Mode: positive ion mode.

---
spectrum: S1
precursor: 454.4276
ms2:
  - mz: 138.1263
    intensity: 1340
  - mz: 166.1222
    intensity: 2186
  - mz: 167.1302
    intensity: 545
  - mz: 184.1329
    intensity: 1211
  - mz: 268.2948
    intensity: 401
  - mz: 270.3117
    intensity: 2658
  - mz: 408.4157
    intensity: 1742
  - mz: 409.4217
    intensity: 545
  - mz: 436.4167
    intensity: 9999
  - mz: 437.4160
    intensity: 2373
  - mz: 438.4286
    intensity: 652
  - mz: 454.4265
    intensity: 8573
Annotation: [M+H]+ of C28H55NO3; a weak lead is 10-(octadecylamino)-10-oxodecanoic acid, CCCCCCCCCCCCCCCCCCNC(=O)CCCCCCCCC(=O)O or something close to it. A better scan would help confirm this. Estimated probability 0.61. RT 8.3 min.
Structure candidates for C28H55NO3 [M+H]+, most likely first: 0.61 10-(octadecylamino)-10-oxodecanoic acid, CCCCCCCCCCCCCCCCCCNC(=O)CCCCCCCCC(=O)O; 0.39 something else
Fragment ions: m/z 166.1222 C10H16NO+; m/z 184.1329 C10H18NO2+; m/z 436.4167 C28H54NO2+ (loss of H2O); m/z 454.4265 C28H56NO3+ precursor

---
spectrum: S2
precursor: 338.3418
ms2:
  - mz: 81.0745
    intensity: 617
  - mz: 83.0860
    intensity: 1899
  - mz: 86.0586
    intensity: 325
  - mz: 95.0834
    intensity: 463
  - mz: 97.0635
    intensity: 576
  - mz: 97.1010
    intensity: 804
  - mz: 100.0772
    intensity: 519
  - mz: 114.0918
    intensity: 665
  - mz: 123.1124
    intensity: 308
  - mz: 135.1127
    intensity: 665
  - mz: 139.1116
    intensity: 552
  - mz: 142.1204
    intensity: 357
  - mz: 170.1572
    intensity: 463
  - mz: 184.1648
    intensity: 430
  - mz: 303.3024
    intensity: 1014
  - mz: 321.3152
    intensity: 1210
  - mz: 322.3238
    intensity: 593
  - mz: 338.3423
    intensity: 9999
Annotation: Probably FA 22:1 amide, C22H43NO, as [M+H]+. RT 8.3 min.

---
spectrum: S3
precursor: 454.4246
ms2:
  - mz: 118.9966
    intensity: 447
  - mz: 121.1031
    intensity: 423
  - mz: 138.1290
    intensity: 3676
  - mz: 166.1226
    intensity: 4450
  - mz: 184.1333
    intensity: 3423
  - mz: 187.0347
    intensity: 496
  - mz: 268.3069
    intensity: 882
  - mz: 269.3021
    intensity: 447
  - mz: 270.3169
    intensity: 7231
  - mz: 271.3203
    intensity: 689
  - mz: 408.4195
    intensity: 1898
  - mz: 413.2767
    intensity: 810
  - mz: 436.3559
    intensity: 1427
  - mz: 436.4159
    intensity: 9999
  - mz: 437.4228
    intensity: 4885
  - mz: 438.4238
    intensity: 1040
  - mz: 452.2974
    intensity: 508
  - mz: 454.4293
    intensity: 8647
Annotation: Precursor loses CH2O2 to 408.4195. Low-mass fragments fit 166.1226 C10H16NO+. No confident formula. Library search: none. RT 8.4 min.

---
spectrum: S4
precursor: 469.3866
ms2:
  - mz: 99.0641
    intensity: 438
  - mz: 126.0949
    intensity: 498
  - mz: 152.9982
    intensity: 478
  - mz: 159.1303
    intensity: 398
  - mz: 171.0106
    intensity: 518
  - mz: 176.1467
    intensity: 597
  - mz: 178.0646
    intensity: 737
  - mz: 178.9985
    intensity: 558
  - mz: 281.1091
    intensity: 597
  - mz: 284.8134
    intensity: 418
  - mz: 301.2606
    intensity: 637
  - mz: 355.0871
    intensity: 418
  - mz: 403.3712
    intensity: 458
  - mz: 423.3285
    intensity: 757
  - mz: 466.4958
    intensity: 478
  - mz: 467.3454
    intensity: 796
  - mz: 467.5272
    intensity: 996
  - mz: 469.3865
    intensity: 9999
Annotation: Ion formula probably C26H54NaO5+. Another ion of the same compound would help confirm this. RT 8.5 min.

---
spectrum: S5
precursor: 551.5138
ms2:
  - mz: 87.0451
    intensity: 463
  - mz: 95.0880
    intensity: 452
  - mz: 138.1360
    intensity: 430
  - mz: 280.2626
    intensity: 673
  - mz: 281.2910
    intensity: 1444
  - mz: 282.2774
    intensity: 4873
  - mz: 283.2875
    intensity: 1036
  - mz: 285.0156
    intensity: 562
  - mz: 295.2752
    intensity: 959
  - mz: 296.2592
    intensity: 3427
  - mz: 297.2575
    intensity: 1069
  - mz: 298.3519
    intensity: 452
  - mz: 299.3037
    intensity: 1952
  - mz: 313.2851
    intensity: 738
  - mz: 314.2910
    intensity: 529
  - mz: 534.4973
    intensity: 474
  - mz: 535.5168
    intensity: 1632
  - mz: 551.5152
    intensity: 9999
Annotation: Ranked ion formulas (unconfirmed): C34H67N2O3+ (69% of fragment height). If right, neutral C34H66N2O3, [M+H]+. Under C34H67N2O3+: main product ions: 313.2851 C18H37N2O2+, 299.3037 C18H39N2O+, 297.2575 C22H33+, 296.2592 C18H34NO2+, 295.2752 C18H35N2O+, 282.2774 C18H36NO+, 280.2626 C18H34NO+. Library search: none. RT 8.6 min.

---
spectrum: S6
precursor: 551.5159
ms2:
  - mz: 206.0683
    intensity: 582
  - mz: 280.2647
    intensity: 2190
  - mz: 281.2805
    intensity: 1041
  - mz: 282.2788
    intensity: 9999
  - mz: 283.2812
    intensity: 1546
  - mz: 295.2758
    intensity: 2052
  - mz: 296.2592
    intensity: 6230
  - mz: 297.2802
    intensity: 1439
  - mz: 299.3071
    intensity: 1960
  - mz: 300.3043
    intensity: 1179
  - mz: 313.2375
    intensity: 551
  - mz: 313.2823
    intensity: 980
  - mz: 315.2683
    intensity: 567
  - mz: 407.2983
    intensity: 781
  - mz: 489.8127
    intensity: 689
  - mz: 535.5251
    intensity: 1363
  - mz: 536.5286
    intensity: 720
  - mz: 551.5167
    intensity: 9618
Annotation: Ranked ion formulas (unconfirmed): C34H67N2O3+ (31% of fragment height). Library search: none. RT 8.6 min.

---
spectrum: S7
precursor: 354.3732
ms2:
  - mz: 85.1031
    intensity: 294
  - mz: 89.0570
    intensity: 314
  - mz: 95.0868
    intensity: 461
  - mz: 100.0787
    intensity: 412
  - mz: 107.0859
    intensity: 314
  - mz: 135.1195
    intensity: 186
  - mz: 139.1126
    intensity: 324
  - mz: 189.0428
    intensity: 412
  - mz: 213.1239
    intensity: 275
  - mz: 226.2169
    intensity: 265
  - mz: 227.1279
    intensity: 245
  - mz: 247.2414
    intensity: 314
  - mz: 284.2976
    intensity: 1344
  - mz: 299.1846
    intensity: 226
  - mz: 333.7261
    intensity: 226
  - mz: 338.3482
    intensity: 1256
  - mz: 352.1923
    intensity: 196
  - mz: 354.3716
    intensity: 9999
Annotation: Composition C23H48NO+; not identified further. A better scan would help confirm this. RT 8.7 min.

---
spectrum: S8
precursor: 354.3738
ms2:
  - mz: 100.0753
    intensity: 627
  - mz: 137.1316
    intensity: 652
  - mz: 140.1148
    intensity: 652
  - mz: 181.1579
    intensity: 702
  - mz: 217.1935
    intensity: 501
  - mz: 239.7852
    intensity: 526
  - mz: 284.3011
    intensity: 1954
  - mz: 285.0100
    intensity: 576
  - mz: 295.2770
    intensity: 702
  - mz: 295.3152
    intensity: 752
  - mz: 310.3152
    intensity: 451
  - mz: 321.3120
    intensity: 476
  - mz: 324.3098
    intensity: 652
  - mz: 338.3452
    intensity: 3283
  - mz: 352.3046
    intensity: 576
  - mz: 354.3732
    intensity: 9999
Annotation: Ion formula probably C23H48NO+. A better scan would help confirm this. RT 8.7 min.

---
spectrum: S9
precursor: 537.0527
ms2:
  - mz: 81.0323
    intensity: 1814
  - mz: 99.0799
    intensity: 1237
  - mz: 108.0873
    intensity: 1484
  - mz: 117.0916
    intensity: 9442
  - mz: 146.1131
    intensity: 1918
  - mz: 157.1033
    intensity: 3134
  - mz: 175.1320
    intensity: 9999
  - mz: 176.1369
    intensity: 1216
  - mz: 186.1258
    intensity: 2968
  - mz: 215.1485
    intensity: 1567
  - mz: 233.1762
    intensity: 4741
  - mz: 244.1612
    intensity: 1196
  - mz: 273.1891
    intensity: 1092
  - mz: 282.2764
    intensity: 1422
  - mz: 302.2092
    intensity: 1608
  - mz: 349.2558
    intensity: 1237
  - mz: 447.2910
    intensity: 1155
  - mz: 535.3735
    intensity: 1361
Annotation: Low-mass fragments fit 117.0916 C6H13O2+. No confident formula. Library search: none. RT 8.7 min.

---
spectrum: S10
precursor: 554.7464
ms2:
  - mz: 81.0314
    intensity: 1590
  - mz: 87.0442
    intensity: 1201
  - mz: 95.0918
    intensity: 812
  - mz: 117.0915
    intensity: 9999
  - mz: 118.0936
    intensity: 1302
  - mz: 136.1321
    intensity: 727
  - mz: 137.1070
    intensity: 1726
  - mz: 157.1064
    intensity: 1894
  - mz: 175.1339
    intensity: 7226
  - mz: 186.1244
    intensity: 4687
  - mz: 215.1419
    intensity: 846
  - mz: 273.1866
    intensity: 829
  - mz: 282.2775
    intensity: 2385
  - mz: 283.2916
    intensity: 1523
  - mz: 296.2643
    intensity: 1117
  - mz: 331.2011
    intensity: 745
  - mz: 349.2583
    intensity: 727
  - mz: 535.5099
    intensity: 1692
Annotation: Low-mass fragments fit 137.1070 C8H13N2+, 117.0915 C6H13O2+, 87.0442 C4H7O2+. No confident formula. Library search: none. RT 8.9 min.

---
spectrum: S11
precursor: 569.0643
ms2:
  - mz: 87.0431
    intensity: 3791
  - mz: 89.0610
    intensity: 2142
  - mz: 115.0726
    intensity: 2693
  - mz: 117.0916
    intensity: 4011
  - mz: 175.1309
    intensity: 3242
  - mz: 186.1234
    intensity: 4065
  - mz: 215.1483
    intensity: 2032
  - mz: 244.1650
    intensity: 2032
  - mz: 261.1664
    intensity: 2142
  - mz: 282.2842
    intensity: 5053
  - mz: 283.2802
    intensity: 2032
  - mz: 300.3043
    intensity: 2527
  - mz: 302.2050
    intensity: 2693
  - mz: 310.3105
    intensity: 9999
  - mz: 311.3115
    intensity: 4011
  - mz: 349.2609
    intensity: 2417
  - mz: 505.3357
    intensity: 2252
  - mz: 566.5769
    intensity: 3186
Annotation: Low-mass fragments fit 117.0916 C6H13O2+, 87.0431 C4H7O2+. No confident formula. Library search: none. RT 8.9 min.

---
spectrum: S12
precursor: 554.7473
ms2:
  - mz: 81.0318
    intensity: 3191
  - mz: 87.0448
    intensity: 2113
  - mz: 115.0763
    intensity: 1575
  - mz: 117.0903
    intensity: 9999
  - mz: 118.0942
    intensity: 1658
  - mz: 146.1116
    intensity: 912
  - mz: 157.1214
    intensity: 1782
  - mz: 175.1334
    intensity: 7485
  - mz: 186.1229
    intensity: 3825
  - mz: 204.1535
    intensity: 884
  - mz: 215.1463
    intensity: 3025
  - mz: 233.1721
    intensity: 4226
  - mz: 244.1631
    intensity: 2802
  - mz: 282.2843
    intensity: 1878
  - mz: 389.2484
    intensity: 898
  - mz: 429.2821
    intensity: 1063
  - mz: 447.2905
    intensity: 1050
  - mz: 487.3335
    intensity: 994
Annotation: Low-mass fragments fit 87.0448 C4H7O2+. No confident formula. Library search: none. RT 8.9 min.

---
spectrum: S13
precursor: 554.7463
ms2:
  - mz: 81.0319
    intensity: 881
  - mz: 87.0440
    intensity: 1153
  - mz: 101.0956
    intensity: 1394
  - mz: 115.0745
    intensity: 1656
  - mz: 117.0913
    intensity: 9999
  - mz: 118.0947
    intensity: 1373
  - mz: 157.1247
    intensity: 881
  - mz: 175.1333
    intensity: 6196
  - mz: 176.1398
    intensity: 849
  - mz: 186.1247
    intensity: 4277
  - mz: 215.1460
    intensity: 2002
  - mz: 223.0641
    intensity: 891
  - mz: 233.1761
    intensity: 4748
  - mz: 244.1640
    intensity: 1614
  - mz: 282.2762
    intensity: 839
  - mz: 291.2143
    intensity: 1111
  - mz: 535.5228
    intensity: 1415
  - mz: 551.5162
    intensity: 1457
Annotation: Low-mass fragments fit 117.0913 C6H13O2+, 87.0440 C4H7O2+. No confident formula. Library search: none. RT 8.9 min.

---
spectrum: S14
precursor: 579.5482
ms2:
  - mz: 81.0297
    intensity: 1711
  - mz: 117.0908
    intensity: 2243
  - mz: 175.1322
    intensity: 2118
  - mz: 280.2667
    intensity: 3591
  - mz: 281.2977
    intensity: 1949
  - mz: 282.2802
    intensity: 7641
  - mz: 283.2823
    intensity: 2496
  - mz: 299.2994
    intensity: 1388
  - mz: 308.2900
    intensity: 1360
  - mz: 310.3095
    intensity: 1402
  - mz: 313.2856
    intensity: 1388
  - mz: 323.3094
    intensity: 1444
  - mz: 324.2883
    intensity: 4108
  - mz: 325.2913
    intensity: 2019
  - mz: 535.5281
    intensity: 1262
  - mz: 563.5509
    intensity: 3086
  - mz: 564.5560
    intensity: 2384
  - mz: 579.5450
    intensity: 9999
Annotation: Ion formula probably C36H71N2O3+. A better scan would help confirm this. RT 9.0 min.

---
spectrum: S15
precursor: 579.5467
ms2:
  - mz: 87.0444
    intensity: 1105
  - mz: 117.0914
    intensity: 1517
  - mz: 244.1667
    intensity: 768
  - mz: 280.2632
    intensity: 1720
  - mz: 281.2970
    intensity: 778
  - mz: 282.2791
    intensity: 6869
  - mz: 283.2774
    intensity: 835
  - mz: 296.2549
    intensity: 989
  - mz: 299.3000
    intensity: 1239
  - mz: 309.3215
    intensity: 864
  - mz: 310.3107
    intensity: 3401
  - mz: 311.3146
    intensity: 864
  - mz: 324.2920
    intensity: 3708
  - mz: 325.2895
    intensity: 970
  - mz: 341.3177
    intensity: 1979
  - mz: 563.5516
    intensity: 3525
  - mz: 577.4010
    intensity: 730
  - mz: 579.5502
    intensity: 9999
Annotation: Low-mass fragments fit 117.0914 C6H13O2+, 87.0444 C4H7O2+. No confident formula. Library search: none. RT 9.0 min.

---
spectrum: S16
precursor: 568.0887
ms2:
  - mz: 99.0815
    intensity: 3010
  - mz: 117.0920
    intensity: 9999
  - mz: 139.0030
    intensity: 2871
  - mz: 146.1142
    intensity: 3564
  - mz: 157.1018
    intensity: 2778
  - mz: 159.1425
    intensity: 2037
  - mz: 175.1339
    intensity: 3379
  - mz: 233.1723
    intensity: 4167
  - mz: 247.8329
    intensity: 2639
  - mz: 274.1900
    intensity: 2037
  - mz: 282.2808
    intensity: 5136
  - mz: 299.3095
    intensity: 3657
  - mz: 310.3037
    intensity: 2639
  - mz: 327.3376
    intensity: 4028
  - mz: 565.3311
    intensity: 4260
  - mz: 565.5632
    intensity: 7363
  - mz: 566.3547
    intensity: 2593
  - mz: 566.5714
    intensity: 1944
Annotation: Low-mass fragments fit 157.1018 C12H13+. No confident formula. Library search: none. RT 9.1 min.

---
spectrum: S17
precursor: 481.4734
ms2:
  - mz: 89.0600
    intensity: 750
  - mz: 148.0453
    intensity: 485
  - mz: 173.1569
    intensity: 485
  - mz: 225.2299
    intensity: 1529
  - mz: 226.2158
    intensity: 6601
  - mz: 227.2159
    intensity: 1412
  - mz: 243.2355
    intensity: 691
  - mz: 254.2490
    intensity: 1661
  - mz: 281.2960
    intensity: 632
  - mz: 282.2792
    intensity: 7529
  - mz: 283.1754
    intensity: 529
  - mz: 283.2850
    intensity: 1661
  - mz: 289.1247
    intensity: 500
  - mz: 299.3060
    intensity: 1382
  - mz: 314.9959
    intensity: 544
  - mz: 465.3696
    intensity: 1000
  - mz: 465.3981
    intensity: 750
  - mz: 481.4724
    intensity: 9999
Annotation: Low-mass fragments fit 89.0600 C4H9O2+. Ranked ion formulas (unconfirmed): C30H61N2O2+ (44% of fragment height). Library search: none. RT 9.1 min.

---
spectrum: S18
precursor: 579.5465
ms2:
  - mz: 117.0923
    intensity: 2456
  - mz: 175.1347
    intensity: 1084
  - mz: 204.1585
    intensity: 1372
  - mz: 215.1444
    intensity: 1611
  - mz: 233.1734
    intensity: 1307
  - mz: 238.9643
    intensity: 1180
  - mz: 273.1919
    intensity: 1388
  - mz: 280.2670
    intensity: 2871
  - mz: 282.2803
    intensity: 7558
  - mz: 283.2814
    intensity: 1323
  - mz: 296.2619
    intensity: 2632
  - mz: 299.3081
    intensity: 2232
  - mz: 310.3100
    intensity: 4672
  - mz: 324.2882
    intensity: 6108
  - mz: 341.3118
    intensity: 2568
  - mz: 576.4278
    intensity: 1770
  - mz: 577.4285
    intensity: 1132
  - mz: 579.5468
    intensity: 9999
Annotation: Ion formula probably C36H71N2O3+. A better scan would help confirm this. RT 9.1 min.

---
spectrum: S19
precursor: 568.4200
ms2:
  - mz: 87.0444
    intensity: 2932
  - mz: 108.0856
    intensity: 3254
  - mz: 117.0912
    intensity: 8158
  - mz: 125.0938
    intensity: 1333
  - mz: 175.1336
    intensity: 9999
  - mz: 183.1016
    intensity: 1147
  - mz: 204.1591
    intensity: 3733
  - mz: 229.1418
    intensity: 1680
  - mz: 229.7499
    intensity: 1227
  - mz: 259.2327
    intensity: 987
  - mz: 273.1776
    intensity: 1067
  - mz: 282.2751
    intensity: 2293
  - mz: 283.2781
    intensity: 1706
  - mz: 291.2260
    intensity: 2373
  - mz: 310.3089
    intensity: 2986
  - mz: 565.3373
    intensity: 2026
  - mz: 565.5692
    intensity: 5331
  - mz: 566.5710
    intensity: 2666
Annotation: Ion formula probably C32H58NO7+. A better scan would help confirm this. Estimated probability 0.74. RT 9.1 min.
Fragment ions: m/z 87.0444 C4H7O2+; m/z 117.0912 C6H13O2+; m/z 175.1336 C9H19O3+; m/z 183.1016 C10H15O3+; m/z 204.1591 C10H22NO3+; m/z 229.1418 C12H21O4+; m/z 310.3089 C20H40NO+

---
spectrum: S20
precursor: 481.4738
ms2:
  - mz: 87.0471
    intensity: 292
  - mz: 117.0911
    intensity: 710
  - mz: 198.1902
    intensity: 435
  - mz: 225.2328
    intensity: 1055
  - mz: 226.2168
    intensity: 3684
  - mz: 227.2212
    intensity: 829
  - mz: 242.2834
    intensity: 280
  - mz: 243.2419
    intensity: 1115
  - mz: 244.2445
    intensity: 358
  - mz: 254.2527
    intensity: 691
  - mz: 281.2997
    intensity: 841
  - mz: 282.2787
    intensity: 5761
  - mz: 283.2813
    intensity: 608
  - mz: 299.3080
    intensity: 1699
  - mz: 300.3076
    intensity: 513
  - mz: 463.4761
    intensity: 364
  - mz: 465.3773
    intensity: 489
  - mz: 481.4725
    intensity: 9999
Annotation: Low-mass fragments fit 117.0911 C6H13O2+. Ranked ion formulas (unconfirmed): C30H61N2O2+ (43% of fragment height). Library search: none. RT 9.1 min.

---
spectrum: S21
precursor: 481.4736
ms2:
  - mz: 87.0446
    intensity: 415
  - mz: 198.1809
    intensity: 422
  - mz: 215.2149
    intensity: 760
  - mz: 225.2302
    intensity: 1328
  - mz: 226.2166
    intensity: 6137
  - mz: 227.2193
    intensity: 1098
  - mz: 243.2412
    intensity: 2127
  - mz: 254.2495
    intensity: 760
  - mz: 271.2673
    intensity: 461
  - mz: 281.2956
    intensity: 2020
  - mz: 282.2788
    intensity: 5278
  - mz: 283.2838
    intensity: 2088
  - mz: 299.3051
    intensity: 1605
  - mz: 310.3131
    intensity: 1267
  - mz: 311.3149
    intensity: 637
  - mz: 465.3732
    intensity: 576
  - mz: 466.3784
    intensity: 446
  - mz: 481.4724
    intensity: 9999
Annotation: Low-mass fragments fit 87.0446 C4H7O2+. Ranked ion formulas (unconfirmed): C30H61N2O2+ (45% of fragment height). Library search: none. RT 9.1 min.

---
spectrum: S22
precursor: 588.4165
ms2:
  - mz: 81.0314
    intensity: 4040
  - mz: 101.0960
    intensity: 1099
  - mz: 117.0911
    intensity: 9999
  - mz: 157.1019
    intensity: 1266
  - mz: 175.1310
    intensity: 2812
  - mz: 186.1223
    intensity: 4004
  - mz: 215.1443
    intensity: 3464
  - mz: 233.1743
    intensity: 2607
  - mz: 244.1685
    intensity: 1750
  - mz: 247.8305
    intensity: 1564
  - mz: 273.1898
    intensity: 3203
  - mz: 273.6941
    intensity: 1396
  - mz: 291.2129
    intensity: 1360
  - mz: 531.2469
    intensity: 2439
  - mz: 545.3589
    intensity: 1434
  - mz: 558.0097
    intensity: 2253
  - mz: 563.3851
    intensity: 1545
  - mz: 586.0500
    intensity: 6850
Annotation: Low-mass fragments fit 157.1019 C12H13+, 117.0911 C6H13O2+. No confident formula. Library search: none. RT 9.1 min.

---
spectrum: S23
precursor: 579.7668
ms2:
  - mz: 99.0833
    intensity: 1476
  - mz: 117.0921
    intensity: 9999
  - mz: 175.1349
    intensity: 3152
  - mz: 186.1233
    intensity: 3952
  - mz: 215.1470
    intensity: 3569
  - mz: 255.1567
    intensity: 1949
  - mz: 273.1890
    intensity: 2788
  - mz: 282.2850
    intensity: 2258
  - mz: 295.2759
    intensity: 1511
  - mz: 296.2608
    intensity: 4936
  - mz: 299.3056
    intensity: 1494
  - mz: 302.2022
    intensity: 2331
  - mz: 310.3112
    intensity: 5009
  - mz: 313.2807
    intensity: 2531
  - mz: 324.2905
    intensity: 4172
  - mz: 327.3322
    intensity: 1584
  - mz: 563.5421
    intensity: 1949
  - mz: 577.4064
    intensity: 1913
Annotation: No confident formula. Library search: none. RT 9.1 min.

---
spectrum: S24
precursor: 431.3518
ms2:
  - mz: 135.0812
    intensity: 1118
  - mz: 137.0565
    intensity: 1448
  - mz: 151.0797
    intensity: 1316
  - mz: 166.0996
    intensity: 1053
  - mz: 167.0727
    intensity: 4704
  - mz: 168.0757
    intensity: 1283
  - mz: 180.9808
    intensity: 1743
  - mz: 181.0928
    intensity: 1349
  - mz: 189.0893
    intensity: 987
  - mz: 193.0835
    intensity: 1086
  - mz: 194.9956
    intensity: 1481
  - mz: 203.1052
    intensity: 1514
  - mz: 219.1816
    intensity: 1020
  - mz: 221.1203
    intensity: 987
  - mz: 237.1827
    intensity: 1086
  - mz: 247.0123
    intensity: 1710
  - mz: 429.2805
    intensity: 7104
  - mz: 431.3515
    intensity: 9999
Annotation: Ion formula probably C28H47O3+. Some main peaks are unassigned, so the spectrum may be mixed. RT 9.2 min.

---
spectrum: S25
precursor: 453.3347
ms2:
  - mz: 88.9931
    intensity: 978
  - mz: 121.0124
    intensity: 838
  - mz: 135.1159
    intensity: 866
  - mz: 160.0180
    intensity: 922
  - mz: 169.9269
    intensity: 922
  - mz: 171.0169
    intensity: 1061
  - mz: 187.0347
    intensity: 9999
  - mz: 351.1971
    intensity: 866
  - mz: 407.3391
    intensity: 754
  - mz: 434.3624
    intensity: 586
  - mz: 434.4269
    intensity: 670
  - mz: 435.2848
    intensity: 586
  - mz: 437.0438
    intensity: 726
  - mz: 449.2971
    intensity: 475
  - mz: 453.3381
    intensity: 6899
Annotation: Ion formula probably C30H45O3+. A better scan would help confirm this. Some main peaks are unassigned, so the spectrum may be mixed. RT 9.2 min.

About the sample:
Instrument: maXis
Study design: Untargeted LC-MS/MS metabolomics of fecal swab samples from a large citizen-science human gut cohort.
Run type: blank
Dataset: AmericanGut3K dataset
Tags: Fecal
